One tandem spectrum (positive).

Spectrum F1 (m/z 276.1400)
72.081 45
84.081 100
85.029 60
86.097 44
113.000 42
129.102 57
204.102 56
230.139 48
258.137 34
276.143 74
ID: By mass alone: 86.097 C5H12N+, 84.081 C5H10N+, 72.081 C4H10N+. Possible markers: 86.097 (leucine or isoleucine immonium), 84.081 (lysine or pipecolate immonium). Retention time: 27 s.

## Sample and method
Organism: Mus musculus
Mass spectrometer: Q Exactive
Extract: methanol-water (1:1)
Material: duodenum
Method: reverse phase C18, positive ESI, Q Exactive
Data set: ABX 3D Mouse Plates 1-16
Tags: 3DMouse
Repository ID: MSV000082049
